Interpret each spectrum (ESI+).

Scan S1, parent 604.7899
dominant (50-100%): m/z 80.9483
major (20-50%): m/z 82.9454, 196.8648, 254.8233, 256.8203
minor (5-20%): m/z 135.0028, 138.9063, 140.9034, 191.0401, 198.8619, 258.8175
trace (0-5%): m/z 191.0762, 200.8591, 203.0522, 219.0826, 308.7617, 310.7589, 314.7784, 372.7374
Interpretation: Likely inorganic or metal-containing ion. Confidence 0.80. Retention time: 0.2 min.

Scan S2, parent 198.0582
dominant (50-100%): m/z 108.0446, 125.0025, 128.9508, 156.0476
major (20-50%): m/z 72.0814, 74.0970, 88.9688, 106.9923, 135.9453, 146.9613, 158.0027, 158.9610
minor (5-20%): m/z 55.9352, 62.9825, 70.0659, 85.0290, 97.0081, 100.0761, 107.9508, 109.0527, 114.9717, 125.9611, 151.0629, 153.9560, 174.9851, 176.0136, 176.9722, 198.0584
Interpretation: Tentative composition C9H12NO2S+. Much of the strong signal is not assigned to this ion. Retention time: 1.7 min.

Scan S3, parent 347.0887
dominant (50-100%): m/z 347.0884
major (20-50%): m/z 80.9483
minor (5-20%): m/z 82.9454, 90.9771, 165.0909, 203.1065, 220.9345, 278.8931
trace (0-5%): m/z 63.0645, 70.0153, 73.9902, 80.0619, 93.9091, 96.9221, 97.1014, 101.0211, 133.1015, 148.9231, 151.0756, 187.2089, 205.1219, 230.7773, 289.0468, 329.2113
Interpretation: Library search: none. Formula: undetermined. By mass alone: 151.0756 C9H11O2+, 133.1015 C10H13+, 97.1014 C7H13+. Retention time: 4.0 min.

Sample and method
Organism or sample type: Homo sapiens
Acquired on: Q Exactive
Study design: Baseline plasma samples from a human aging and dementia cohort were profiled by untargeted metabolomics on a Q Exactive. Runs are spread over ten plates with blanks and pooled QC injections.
Sample: material: blood plasma
Title: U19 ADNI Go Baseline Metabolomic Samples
